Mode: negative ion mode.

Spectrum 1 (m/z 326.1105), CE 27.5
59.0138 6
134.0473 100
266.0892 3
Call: [M+CH3COO]- of C10H13N5O4, probably Adenosine, Nc1ncnc2c1ncn2C1OC(CO)C(O)C1O. Likely class: Purine nucleosides.
Possible structures for C10H13N5O4 [M+CH3COO]- (probability): Adenosine, Nc1ncnc2c1ncn2C1OC(CO)C(O)C1O 0.72; something else 0.28
Peaks: 134.0473 = C5H4N5- deprotonated adenine; 59.0138 = C2H3O2-

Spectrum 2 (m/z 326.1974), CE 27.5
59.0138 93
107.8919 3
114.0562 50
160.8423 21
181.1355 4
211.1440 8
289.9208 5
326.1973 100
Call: Tentative composition C17H28NO5-.
Peaks: 326.1973 = C17H28NO5- precursor; 114.0562 = C5H8NO2-; 59.0138 = C2H3O2-

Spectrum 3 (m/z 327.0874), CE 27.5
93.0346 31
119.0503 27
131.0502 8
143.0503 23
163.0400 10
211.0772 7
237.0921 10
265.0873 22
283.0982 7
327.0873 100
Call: [M-H]- of C18H16O6; a weak lead is 2,4-bis(4-hydroxyphenyl)cyclobutane-1,3-dicarboxylic acid, O=C(O)C1C(c2ccc(O)cc2)C(C(=O)O)C1c1ccc(O)cc1 or something close to it.
Possible structures for C18H16O6 [M-H]- (probability): 2,4-bis(4-hydroxyphenyl)cyclobutane-1,3-dicarboxylic acid, O=C(O)C1C(c2ccc(O)cc2)C(C(=O)O)C1c1ccc(O)cc1 0.38; O=C(O)C1C(C(=O)O)C(c2ccc(O)cc2)C1c1ccc(O)cc1 0.10; 2,4-bis(2-hydroxyphenyl)cyclobutane-1,3-dicarboxylic acid, O=C(O)C1C(c2ccccc2O)C(C(=O)O)C1c1ccccc1O 0.03; something else 0.49
Peaks: 327.0873 = C18H15O6- precursor; 283.0982 = C17H15O4- loss of CO2; 265.0873 = C17H13O3- loss of CH2O3; 237.0921 = C16H13O2- loss of C2H2O4; 211.0772 = C14H11O2- loss of C4H4O4; 163.0400 = C9H7O3- loss of C9H8O3; 143.0503 = C10H7O- loss of C8H8O5; 131.0502 = C9H7O- loss of C9H8O5; 119.0503 = C8H7O-; 93.0346 = C6H5O-

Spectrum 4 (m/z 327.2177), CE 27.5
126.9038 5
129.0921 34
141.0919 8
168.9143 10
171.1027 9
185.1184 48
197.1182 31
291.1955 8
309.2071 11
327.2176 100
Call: Tentatively the lipid FA 18:2;O3 (C18H32O5, [M-H]-).
Peaks: 327.2176 = C18H31O5- precursor; 309.2071 = C18H29O4- loss of H2O; 197.1182 = C11H17O3- loss of C7H14O2; 185.1184 = C10H17O3- loss of C8H14O2; 171.1027 = C9H15O3- loss of C9H16O2; 141.0919 = C8H13O2- loss of C10H18O3; 129.0921 = C7H13O2- loss of C11H18O3

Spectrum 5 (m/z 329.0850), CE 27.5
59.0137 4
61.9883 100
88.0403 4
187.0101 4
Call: Candidate ion formulas, none certain: C10H21N2O6S2-, score 0.14.

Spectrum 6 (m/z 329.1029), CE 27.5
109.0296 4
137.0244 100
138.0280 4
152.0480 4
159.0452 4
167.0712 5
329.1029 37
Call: Tentatively sesamin dicatechol, Oc1ccc(C2OCC3C(c4ccc(O)c(O)c4)OCC23)cc1O (C18H18O6, [M-H]-).
Possible structures for C18H18O6 [M-H]- (probability): sesamin dicatechol, Oc1ccc(C2OCC3C(c4ccc(O)c(O)c4)OCC23)cc1O 0.56; something else 0.44
Peaks: 329.1029 = C18H17O6- precursor; 167.0712 = C9H11O3- loss of C9H6O3; 137.0244 = C7H5O3- loss of C11H12O3

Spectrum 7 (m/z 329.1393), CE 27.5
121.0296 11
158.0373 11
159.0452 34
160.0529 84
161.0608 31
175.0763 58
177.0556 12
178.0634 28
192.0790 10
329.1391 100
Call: [M-H]- of C19H22O5; a weak lead is Imperanene, COc1cc(C=CC(CO)Cc2ccc(O)c(OC)c2)ccc1O or something close to it.
Possible structures for C19H22O5 [M-H]- (probability): Imperanene, COc1cc(C=CC(CO)Cc2ccc(O)c(OC)c2)ccc1O 0.35; something else 0.65
Peaks: 329.1391 = C19H21O5- precursor; 192.0790 = C11H12O3-•; 178.0634 = C10H10O3-•; 177.0556 = C10H9O3- loss of C9H12O2; 175.0763 = C11H11O2- loss of C8H10O3; 161.0608 = C10H9O2- loss of C9H12O3; 160.0529 = C10H8O2-•; 159.0452 = C10H7O2- loss of C9H14O3; 158.0373 = C10H6O2-•; 121.0296 = C7H5O2-

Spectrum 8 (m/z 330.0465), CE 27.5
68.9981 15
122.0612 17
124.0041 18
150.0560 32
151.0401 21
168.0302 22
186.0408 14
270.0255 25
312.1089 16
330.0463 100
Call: Precursor loses C2H4O2 to 270.0255. Candidate ion formulas, none certain: C12H12NO10-, score 0.85. If right, neutral C12H13NO10, [M-H]-. If C12H12NO10-: main product ions: 270.0255 C10H8NO8-, 186.0408 C7H8NO5-, 168.0302 C7H6NO4-, 151.0401 C8H7O3-, 150.0560 C8H8NO2-, 122.0612 C7H8NO-, 68.9981 C3HO2-.

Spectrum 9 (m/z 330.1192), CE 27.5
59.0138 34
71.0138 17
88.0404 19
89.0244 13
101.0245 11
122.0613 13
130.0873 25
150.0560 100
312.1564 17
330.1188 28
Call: [M-H]- of C14H21NO8; a weak lead is Pyridoxine + O-Hex, Cc1ncc(COC2OC(CO)C(O)C(O)C2O)c(CO)c1O or something close to it.
Possible structures for C14H21NO8 [M-H]- (probability): Pyridoxine + O-Hex, Cc1ncc(COC2OC(CO)C(O)C(O)C2O)c(CO)c1O 0.52; Cc1ncc(COC2(CO)OC(CO)C(O)C2O)c(CO)c1O 0.13; Cc1ncc(COCC2OC(O)C(O)C(O)C2O)c(CO)c1O 0.05; Cc1ncc(CO)c(COC2OC(CO)C(O)C(O)C2O)c1O (in silico) 0.03; something else 0.27
Peaks: 330.1188 = C14H20NO8- precursor; 150.0560 = C8H8NO2- loss of C6H12O6; 130.0873 = C6H12NO2-; 122.0613 = C7H8NO-; 101.0245 = C4H5O3-; 89.0244 = C3H5O3-; 88.0404 = C3H6NO2-; 71.0138 = C3H3O2-; 59.0138 = C2H3O2-

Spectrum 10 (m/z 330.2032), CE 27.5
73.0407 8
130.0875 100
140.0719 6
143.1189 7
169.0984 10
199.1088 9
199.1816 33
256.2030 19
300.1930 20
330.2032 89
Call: [M-H]- of C15H29N3O5; a weak lead is Ser-Leu-Ile, CCC(C)C(NC(=O)C(CC(C)C)NC(=O)C(N)CO)C(=O)O or something close to it.
Possible structures for C15H29N3O5 [M-H]- (probability): Ser-Leu-Leu, CC(C)CC(NC(=O)C(CC(C)C)NC(=O)C(N)CO)C(=O)O 0.06; Ser-Ile-Leu, CCC(C)C(NC(=O)C(N)CO)C(=O)NC(CC(C)C)C(=O)O 0.05; Ser-Ile-Ile, CCC(C)C(NC(=O)C(NC(=O)C(N)CO)C(C)CC)C(=O)O 0.04; Ser-Leu-Ile, CCC(C)C(NC(=O)C(CC(C)C)NC(=O)C(N)CO)C(=O)O 0.04; something else 0.81
Peaks: 330.2032 = C15H28N3O5- precursor; 300.1930 = C14H26N3O4- loss of CH2O; 256.2030 = C13H26N3O2- loss of C2H2O3; 199.1816 = C11H23N2O- loss of C4H5NO4; 199.1088 = C9H15N2O3- loss of C6H13NO2; 169.0984 = C8H13N2O2- loss of C7H15NO3; 143.1189 = C7H15N2O- loss of C8H13NO4; 140.0719 = C7H10NO2- loss of C8H18N2O3; 130.0875 = C6H12NO2-; 73.0407 = C2H5N2O-

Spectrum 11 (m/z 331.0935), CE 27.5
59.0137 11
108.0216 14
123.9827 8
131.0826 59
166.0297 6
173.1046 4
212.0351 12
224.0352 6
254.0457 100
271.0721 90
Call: Tentative composition C16H15N2O6-.
Peaks: 271.0721 = C14H11N2O4- loss of C2H4O2; 254.0457 = C14H8NO4- loss of C2H7NO2; 108.0216 = C6H4O2-•; 59.0137 = C2H3O2-

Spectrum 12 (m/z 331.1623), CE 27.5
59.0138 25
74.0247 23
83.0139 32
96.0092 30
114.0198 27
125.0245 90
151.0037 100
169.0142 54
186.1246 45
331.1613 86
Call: By mass alone: 125.0245 C6H5O3-, 114.0198 C4H4NO3-, 96.0092 C4H2NO2-, 83.0139 C4H3O2-, 74.0247 C2H4NO2-, 59.0138 C2H3O2-. Commonly read as 74.0247 (glycinate), though other structures fit.

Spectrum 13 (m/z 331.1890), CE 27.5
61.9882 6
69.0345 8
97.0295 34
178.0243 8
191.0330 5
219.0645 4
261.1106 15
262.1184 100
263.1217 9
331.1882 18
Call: By mass alone: 97.0295 C5H5O2-, 69.0345 C4H5O-.

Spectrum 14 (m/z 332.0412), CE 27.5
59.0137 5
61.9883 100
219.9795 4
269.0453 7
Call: Tentative composition C15H10NO8-.
Peaks: 59.0137 = C2H3O2-

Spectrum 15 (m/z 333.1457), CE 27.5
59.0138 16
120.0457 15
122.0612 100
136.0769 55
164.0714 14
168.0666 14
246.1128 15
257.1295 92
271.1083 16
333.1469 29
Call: Candidate ion formulas, none certain: C17H21N2O5-, score 0.88. If right, neutral C17H22N2O5, [M-H]-. If C17H21N2O5-: main product ions: 271.1083 C15H15N2O3-, 257.1295 C15H17N2O2-, 168.0666 C8H10NO3-, 164.0714 C9H10NO2-, 136.0769 C8H10NO-, 122.0612 C7H8NO-, 120.0457 C7H6NO-, 59.0138 C2H3O2-.

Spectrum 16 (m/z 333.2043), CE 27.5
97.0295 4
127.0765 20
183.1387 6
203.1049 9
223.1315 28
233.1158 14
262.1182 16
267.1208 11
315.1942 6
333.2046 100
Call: Precursor loses H2O to 315.1942. By mass alone: 127.0765 C7H11O2-, 97.0295 C5H5O2-.

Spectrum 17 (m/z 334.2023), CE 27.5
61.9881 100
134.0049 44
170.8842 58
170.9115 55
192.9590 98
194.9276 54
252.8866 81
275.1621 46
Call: Tentative composition C19H28NO4-. Some main peaks are unassigned, so the spectrum may be mixed.

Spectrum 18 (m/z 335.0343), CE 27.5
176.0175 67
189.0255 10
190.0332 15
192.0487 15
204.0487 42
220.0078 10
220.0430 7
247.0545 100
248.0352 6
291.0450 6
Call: Ion C14H11N2O6S-, likely [M-H]- of C14H12N2O6S; structure open.
Peaks: 291.0450 = C13H11N2O4S- loss of CO2; 247.0545 = C12H11N2O2S- loss of C2O4; 220.0078 = C10H6NO3S- loss of C4H5NO3; 204.0487 = C11H10NOS- loss of C3HNO5; 190.0332 = C10H8NOS- loss of C4H3NO5; 189.0255 = C10H7NOS-•; 176.0175 = C9H6NOS- loss of C5H5NO5

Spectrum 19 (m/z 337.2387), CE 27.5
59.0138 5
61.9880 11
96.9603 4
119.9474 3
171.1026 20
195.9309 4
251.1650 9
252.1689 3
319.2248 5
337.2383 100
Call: Ion formula C20H33O4-; adduct and structure open.

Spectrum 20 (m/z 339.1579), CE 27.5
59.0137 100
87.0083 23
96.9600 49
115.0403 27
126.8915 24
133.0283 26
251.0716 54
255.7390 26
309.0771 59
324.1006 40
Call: By mass alone: 115.0403 C5H7O3-, 87.0083 C3H3O3-, 59.0137 C2H3O2-.

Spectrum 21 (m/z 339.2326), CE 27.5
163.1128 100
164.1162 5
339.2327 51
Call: [M-H]- of C23H32O2, probably 2,2`-Methylenebis(6-tert-butyl-p-cresol), Cc1cc(Cc2cc(C)cc(C(C)(C)C)c2O)c(O)c(C(C)(C)C)c1. Likely class: Benzene and substituted derivatives.
Possible structures for C23H32O2 [M-H]- (probability): 2,2`-Methylenebis(6-tert-butyl-p-cresol), Cc1cc(Cc2cc(C)cc(C(C)(C)C)c2O)c(O)c(C(C)(C)C)c1 0.88; something else 0.12
Peaks: 339.2327 = C23H31O2- precursor; 163.1128 = C11H15O- (piece *c1cc(C)cc(C(C)(C)C)c1O)

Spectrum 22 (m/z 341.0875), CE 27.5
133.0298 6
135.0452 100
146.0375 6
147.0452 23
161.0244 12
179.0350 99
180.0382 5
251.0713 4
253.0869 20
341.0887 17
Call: [M-H]- of C15H18O9; probably Caffeic acid 3-glucoside, O=C(O)C=Cc1ccc(O)c(OC2OC(CO)C(O)C(O)C2O)c1 or a near isomer. Likely class: Organooxygen compounds.
Possible structures for C15H18O9 [M-H]- (probability): Glucocaffeic acid, O=C(O)C=Cc1ccc(OC2OC(CO)C(O)C(O)C2O)c(O)c1 0.10; Caffeic acid hexoside, O=C(C=Cc1ccc(O)c(O)c1)OC1OC(CO)C(O)C(O)C1O 0.10; Caffeic acid 3-glucoside, O=C(O)C=Cc1ccc(O)c(OC2OC(CO)C(O)C(O)C2O)c1 0.06; something else 0.74
Peaks: 341.0887 = C15H17O9- precursor; 179.0350 = C9H7O4- loss of C6H10O5; 161.0244 = C9H5O3- loss of C6H12O6; 147.0452 = C9H7O2- loss of C6H10O7; 135.0452 = C8H7O2-; 133.0298 = C8H5O2-

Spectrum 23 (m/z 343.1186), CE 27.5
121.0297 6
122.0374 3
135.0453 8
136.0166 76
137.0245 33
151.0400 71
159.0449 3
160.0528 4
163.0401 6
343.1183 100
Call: Tentatively COc1cc(C2OCC3C(c4ccc(O)c(O)c4)OCC23)ccc1O (C19H20O6, [M-H]-).
Possible structures for C19H20O6 [M-H]- (probability): COc1cc(C2OCC3C(c4ccc(O)c(O)c4)OCC23)ccc1O 0.60; something else 0.40
Peaks: 343.1183 = C19H19O6- precursor; 163.0401 = C9H7O3- loss of C10H12O3; 159.0449 = C10H7O2- loss of C9H12O4; 151.0400 = C8H7O3- loss of C11H12O3; 137.0245 = C7H5O3-; 136.0166 = C7H4O3-•; 135.0453 = C8H7O2-; 121.0297 = C7H5O2-

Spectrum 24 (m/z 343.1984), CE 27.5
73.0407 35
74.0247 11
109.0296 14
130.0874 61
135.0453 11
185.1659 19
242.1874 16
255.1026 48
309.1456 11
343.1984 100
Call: Tentative composition C15H27N4O5-.
Possible structures for C15H28N4O5 [M-H]- (probability): Asn-Val-Ile, CCC(C)C(NC(=O)C(NC(=O)C(N)CC(N)=O)C(C)C)C(=O)O 0.05; CCC(C)C(NC(=O)C(NC(=O)CNC(=O)CN)C(C)C)C(=O)O (in silico) 0.04; CC(C)CC(NC(=O)C(NC(=O)CNC(=O)CN)C(C)C)C(=O)O (in silico) 0.03; something else 0.88
Peaks: 343.1984 = C15H27N4O5- precursor; 242.1874 = C12H24N3O2- loss of C3H3NO3; 185.1659 = C10H21N2O- loss of C5H6N2O4; 135.0453 = C8H7O2-; 130.0874 = C6H12NO2-; 109.0296 = C6H5O2-; 74.0247 = C2H4NO2-; 73.0407 = C2H5N2O-

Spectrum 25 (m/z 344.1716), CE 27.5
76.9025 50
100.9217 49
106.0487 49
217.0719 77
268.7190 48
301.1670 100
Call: Tentatively Rinderine, CC(C)C(O)(C(=O)OCC1=CCN2CCC(O)C12)C(C)O (C15H25NO5, [M+HCOO]-). Some main peaks are unassigned, so the spectrum may be mixed.

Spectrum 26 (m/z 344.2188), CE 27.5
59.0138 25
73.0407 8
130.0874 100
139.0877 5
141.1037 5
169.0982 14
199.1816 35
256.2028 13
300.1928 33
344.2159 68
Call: Candidate ion formulas, none certain: C16H30N3O5-, score 0.89. If right, neutral C16H31N3O5, [M-H]-. If C16H30N3O5-: assigned ions: 300.1928 C14H26N3O4-, 256.2028 C13H26N3O2-, 199.1816 C11H23N2O-, 169.0982 C8H13N2O2-, 141.1037 C7H13N2O-, 139.0877 C7H11N2O-, 130.0874 C6H12NO2-, 73.0407 C2H5N2O-, 59.0138 C2H3O2-.

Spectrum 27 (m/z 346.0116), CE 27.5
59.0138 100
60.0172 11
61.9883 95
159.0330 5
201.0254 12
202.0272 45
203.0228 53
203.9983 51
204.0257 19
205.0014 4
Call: By mass alone: 59.0138 C2H3O2-.

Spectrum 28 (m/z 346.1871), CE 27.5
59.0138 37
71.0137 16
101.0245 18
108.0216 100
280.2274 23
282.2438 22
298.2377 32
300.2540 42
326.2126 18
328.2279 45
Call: Tentative composition C16H28NO7-.

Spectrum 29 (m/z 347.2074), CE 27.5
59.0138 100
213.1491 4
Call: Ion C17H31O7-, likely [M-H]- of C17H32O7; structure open.
Peaks: 59.0138 = C2H3O2-

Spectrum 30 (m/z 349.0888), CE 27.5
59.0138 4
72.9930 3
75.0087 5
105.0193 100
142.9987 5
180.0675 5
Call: By mass alone: 142.9987 C5H3O5-, 105.0193 C3H5O4-.

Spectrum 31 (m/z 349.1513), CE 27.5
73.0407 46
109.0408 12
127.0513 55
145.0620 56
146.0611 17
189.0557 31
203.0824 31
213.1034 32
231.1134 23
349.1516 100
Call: Tentative composition C16H21N4O5-.
Possible structures for C16H22N4O5 [M-H]- (probability): Gly-Phe-Gln, NCC(=O)NC(Cc1ccccc1)C(=O)NC(CCC(N)=O)C(=O)O 0.20; Phe-Gly-Gln, NC(=O)CCC(NC(=O)CNC(=O)C(N)Cc1ccccc1)C(=O)O 0.04; something else 0.76
Peaks: 349.1516 = C16H21N4O5- precursor; 231.1134 = C13H15N2O2- loss of C3H6N2O3; 213.1034 = C13H13N2O- loss of C3H8N2O4; 203.0824 = C11H11N2O2- loss of C5H10N2O3; 189.0557 = C11H9O3- loss of C5H12N4O2; 146.0611 = C9H8NO-; 145.0620 = C5H9N2O3-; 127.0513 = C5H7N2O2-; 109.0408 = C5H5N2O-; 73.0407 = C2H5N2O-

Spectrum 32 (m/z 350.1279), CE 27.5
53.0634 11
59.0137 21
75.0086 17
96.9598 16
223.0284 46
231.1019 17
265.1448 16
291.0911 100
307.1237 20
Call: By mass alone: 75.0086 C2H3O3-, 59.0137 C2H3O2-. Candidate ion formulas, none certain: C17H21ClN3O3-, score 0.46; C14H24NO7S-, score 0.39; C16H21N3O4P-, score 0.09.

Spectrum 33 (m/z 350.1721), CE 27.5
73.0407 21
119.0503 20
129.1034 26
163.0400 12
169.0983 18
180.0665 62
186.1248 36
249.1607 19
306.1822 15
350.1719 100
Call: [M-H]- of C17H25N3O5; a weak lead is Gly-Leu-Tyr, CC(C)CC(NC(=O)CN)C(=O)NC(Cc1ccc(O)cc1)C(=O)O or something close to it.
Possible structures for C17H25N3O5 [M-H]- (probability): Gly-Leu-Tyr, CC(C)CC(NC(=O)CN)C(=O)NC(Cc1ccc(O)cc1)C(=O)O 0.65; something else 0.35
Peaks: 350.1719 = C17H24N3O5- precursor; 306.1822 = C16H24N3O3- loss of CO2; 249.1607 = C14H21N2O2- loss of C3H3NO3; 186.1248 = C8H16N3O2- loss of C9H8O3; 180.0665 = C9H10NO3- loss of C8H14N2O2; 169.0983 = C8H13N2O2- loss of C9H11NO3; 163.0400 = C9H7O3- loss of C8H17N3O2; 129.1034 = C6H13N2O-; 119.0503 = C8H7O-; 73.0407 = C2H5N2O-

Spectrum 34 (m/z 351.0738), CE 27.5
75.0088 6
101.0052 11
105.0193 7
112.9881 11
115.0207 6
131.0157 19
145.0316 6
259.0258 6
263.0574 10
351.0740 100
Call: By mass alone: 105.0193 C3H5O4-, 75.0088 C2H3O3-.

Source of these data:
Organism listed for the study: Pinellia ternata
Mass spectrometer: Q Exactive
Project: Reference metabolome of Pinellia ternata, several tissues, redundant spectra removed
